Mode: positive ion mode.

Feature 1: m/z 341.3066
80.9488 68
81.0708 46 C6H9+
83.0862 25 C6H11+
90.9775 34
95.0866 48 C7H11+
97.1021 33 C7H13+
107.0866 18 C8H11+
109.1019 32 C8H13+
111.0818 15 C7H11O+
111.1181 25 C8H15+
123.1178 23 C9H15+
137.1322 18
141.1285 19 C9H17O+
155.1442 24 C10H19O+
161.1345 16 C12H17+
164.9217 18
203.1811 15
209.0477 16
245.2266 32
249.1859 21
253.2538 16 C17H33O+ (C4H8O2 lost)
263.2030 18
263.2369 33
267.1972 25
281.2503 25 C18H33O2+ (C3H8O lost)
299.2601 100 C18H35O3+ (C3H6 lost)
305.2480 19
341.3090 70 C21H41O3+ precursor
Best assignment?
Tentative composition C21H41O3+. The spectrum may be mixed. It comes off at 1431 s. Collision energy 25.
Ranked candidates for C21H40O3 [M+H]+: propyl 8-(3-octyloxiran-2-yl)octanoate, CCCCCCCCC1OC1CCCCCCCC(=O)OCCC: 0.09 | propan-2-yl 8-(3-octyloxiran-2-yl)octanoate, CCCCCCCCC1OC1CCCCCCCC(=O)OC(C)C: 0.05 | none of these: 0.86

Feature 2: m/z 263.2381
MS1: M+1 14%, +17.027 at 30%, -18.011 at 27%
79.0551 7 C6H7+
81.0705 19 C6H9+
95.0862 26 C7H11+
109.1020 20 C8H13+
119.0864 12 C9H11+
121.1015 14 C9H13+
123.0810 9 C8H11O+
123.1177 7 C9H15+
133.1017 19 C10H13+
135.1171 11 C10H15+
142.9391 9
147.1174 10 C11H15+
149.1331 9 C11H17+
161.1335 11 C12H17+
164.9205 15
165.1649 7 C12H21+ (C6H10O lost)
171.1173 7
175.1491 12 C13H19+ (C5H12O lost)
179.1804 8 C13H23+ (C5H8O lost)
189.1635 8
228.8663 11
245.1552 9
245.1994 9
245.2271 55
263.2378 100 C18H31O+ precursor
What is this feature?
Ion formula C18H31O+; adduct and structure open. It comes off at 1432 s. Collision energy 25.

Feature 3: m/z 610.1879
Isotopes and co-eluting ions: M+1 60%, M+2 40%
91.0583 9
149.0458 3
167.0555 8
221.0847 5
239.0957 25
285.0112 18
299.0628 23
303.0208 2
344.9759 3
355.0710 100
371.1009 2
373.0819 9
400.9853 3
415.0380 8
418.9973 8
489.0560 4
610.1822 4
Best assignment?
Reads as siloxane background ion. It comes off at 1432 s. Collision energy 25.

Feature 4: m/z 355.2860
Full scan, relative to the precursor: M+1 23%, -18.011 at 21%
81.0707 23 C6H9+
83.0862 18 C6H11+
90.9773 10
95.0864 26 C7H11+
97.1019 19 C7H13+
109.1020 20 C8H13+
111.1175 11 C8H15+
121.1020 7 C9H13+
123.0804 5
123.1176 15 C9H15+
133.1017 5 C10H13+
137.1328 8 C10H17+
155.1431 6
156.9498 5
161.1339 6 C12H17+
218.9214 5
235.2415 6
245.2275 10 C18H29+
253.2542 6 C17H33O+
258.8654 7
263.2390 11 C18H31O+ (C3H8O3 lost)
276.8758 6
286.9076 6
299.2585 8
308.9012 41
310.2808 10
331.9182 11
355.2871 100 C21H39O4+ precursor
What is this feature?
Ion formula C21H39O4+; adduct and structure open. It comes off at 1428 s. Collision energy 25.

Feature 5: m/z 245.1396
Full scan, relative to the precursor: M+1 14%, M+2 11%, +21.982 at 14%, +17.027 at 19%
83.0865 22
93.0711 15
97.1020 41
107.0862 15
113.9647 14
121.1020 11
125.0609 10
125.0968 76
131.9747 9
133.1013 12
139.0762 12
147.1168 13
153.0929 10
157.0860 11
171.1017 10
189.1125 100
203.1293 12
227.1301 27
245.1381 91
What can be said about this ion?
Precursor loses H2O to 227.1301, C2H2O to 203.1293, C6H10O5 to 83.0865. By mass alone: 153.0929 C9H13O2+, 125.0968 C8H13O+, 125.0609 C7H9O2+, 121.1020 C9H13+, 107.0862 C8H11+, 97.1020 C7H13+, 93.0711 C7H9+, 83.0865 C6H11+. No confident formula. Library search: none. It comes off at 1422 s. Collision energy 25.

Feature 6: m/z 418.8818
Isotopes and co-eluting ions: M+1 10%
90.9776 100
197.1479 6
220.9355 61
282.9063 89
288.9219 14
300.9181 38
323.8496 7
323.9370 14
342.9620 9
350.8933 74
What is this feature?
Reads as inorganic or metal-containing ion. It comes off at 1429 s. Collision energy 25.

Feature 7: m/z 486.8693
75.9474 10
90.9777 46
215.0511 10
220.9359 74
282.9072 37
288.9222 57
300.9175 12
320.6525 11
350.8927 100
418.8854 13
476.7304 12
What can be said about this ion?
Reads as inorganic or metal-containing ion. It comes off at 1429 s. Collision energy 25.

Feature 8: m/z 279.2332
79.0551 9 C6H7+
80.9489 57
81.0708 37 C6H9+
83.0863 7 C6H11+
90.9775 10
93.0707 9 C7H9+
95.0864 37 C7H11+
107.0864 18 C8H11+
109.1019 22 C8H13+
119.0862 9 C9H11+
121.1020 29 C9H13+
123.0812 8 C8H11O+
123.1177 14 C9H15+
127.1129 8 C8H15O+
131.0862 7 C10H11+
135.1176 18 C10H15+
137.1329 8 C10H17+
141.1278 7 C9H17O+
147.1182 8 C11H15+
149.0239 69
149.0969 10 C10H13O+
149.1337 7 C11H17+
164.9215 11
167.1074 7 C10H15O2+
173.1334 7
243.2119 20 C18H27+ (2 H2O lost)
261.2220 27
279.2328 100 C18H31O2+ precursor
Best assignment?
Ion formula C18H31O2+; adduct and structure open. Likely class: Fatty Acyls. The spectrum may be mixed. It comes off at 1434 s. Collision energy 25.

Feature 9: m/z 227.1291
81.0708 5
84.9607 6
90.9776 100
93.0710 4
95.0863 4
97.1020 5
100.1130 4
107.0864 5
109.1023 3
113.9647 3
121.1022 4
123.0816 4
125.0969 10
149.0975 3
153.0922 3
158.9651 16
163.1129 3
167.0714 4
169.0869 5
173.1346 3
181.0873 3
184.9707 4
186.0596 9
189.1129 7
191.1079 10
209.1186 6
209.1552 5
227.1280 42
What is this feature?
Tentative composition C12H19O4+. May be an in-source fragment. Some main peaks are unassigned, so the spectrum may be mixed. The spectrum may be mixed. It comes off at 1422 s. Collision energy 25.

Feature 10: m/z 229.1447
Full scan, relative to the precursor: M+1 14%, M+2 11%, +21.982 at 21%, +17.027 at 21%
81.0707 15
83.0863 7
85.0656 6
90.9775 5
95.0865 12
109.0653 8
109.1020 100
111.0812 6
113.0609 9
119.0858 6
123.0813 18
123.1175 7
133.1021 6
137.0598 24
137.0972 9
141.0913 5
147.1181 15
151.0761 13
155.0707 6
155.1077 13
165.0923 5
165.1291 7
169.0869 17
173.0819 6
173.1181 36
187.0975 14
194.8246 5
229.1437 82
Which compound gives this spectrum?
Precursor loses C3H6 to 187.0975. Tentative formulas, best first: C12H21O4+ (90% of fragment height). Top candidate: [M+H]+ of C12H20O4. If C12H21O4+: main product ions: 187.0975 C9H15O4+, 173.1181 C9H17O3+, 173.0819 C8H13O4+, 169.0869 C9H13O3+, 165.1291 C11H17O+, 165.0923 C10H13O2+, 155.1077 C9H15O2+, 155.0707 C8H11O3+, 151.0761 C9H11O2+, 147.1181 C11H15+, 141.0913 C8H13O2+, 137.0972 C9H13O+, 133.1021 C10H13+, 123.1175 C9H15+, 123.0813 C8H11O+, 119.0858 C9H11+, 113.0609 C6H9O2+, 111.0812 C7H11O+, 109.1020 C8H13+, 109.0653 C7H9O+, 95.0865 C7H11+, 85.0656 C5H9O+, 83.0863 C6H11+, 81.0707 C6H9+. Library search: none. It comes off at 1431 s. Collision energy 25.

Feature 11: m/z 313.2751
81.0708 23 C6H9+
83.0863 15 C6H11+
85.1020 12 C6H13+
90.9775 11
95.0865 31 C7H11+
97.1020 17 C7H13+
99.0812 6 C6H11O+
107.0861 7 C8H11+
109.1020 18 C8H13+
121.1018 8 C9H13+
123.1177 15 C9H15+
135.1176 7 C10H15+
164.9206 6
165.1285 6 C11H17O+
179.1438 6
217.1966 7 C16H25+ (C3H12O3 lost)
220.9069 7
231.2125 6 C17H27+ (C2H10O3 lost)
235.2064 8
248.9014 17
253.2173 6 C16H29O2+ (C3H8O lost)
257.2485 7
266.9118 12
271.1937 7
271.2269 34
277.2171 18
295.2276 28
313.2744 100 C19H37O3+ precursor
What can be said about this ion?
Ion formula C19H37O3+; adduct and structure open. May be an in-source fragment. The spectrum may be mixed. It comes off at 1427 s. Collision energy 25.

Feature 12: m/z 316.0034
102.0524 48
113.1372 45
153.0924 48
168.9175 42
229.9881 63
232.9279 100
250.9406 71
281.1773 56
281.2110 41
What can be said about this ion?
Reads as inorganic or metal-containing ion. This scan alone may not settle the call. The spectrum may be mixed. It comes off at 1426 s. Collision energy 25.

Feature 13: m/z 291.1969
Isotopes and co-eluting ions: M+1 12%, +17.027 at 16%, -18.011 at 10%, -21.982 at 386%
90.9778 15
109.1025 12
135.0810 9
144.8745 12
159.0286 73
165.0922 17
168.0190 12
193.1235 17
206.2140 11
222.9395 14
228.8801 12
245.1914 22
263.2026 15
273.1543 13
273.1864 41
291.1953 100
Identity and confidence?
Precursor loses H2O to 273.1864, CO to 263.2026, CH2O2 to 245.1914. By mass alone: 109.1025 C8H13+. No confident formula. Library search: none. It comes off at 1421 s. Collision energy 25.

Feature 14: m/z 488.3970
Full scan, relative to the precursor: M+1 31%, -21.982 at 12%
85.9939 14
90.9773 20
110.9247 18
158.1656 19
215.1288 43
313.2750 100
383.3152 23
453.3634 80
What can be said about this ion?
Ion formula C27H54NO6+; adduct and structure open. This scan alone may not settle the call. It comes off at 1425 s. Collision energy 25.

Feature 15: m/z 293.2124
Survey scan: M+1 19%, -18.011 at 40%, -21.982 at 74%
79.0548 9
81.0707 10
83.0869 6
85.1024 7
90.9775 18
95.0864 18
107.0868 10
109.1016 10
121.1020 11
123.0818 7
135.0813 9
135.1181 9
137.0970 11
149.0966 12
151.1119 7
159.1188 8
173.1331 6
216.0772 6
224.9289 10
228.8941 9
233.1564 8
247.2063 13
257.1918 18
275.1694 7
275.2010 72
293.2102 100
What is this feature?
Precursor loses 2 H2O to 257.1918. By mass alone: 137.0970 C9H13O+, 135.1181 C10H15+, 135.0813 C9H11O+, 123.0818 C8H11O+, 121.1020 C9H13+, 109.1016 C8H13+, 107.0868 C8H11+, 95.0864 C7H11+, 85.1024 C6H13+, 83.0869 C6H11+, 81.0707 C6H9+, 79.0548 C6H7+. No confident formula. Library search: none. It comes off at 1431 s. Collision energy 25.

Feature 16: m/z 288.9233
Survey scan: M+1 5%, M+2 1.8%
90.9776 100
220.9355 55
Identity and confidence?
Reads as inorganic or metal-containing ion. It comes off at 1435 s. Collision energy 25.

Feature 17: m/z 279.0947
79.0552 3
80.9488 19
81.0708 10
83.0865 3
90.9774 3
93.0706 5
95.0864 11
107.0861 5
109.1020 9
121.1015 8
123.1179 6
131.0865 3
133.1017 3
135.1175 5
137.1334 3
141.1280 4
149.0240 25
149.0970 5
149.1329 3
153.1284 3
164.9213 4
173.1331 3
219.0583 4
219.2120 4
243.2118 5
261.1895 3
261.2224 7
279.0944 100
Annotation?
Tentative composition C18H16OP+. The call may need more than this one scan. The spectrum may be mixed. It comes off at 1436 s. Collision energy 25.

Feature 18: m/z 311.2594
81.0706 52 C6H9+
83.0865 28 C6H11+
91.0554 14 C7H7+
93.0706 24 C7H9+
95.0864 57 C7H11+
97.1022 26 C7H13+
107.0865 19 C8H11+
109.1021 43 C8H13+
111.0814 18 C7H11O+
121.1021 39 C9H13+
123.0812 16 C8H11O+
123.1176 14 C9H15+
131.0868 23 C10H11+
133.1023 15 C10H13+
135.0813 19 C9H11O+
135.1174 23 C10H15+
137.1329 14 C10H17+
141.1282 21 C9H17O+
149.1329 15 C11H17+
164.9215 47
183.1402 15 C11H19O2+
193.1610 14 C13H21O+
247.2059 19
265.2152 17
275.2019 93
279.2332 45 C18H31O2+ (CH4O lost)
293.2130 100
311.2592 42 C19H35O3+ precursor
What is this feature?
Ion formula C19H35O3+; adduct and structure open. The spectrum may be mixed. It comes off at 1433 s. Collision energy 25.

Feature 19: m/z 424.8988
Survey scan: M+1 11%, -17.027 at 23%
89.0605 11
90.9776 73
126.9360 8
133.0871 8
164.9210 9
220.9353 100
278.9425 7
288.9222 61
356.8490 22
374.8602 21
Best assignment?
By mass alone: 133.0871 C6H13O3+, 89.0605 C4H9O2+. No confident formula. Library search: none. It comes off at 1432 s. Collision energy 25.

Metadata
Source: Mus musculus
MS platform: Thermo Q Exactive Plus Orbitrap
Study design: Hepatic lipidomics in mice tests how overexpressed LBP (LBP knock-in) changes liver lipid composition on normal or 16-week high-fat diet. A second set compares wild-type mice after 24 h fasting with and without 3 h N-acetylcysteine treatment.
Material: liver
Genotype: wild type
Time: 16 weeks
Method: positive mode, reversed phase C18
Treatment: high-fat diet
Project: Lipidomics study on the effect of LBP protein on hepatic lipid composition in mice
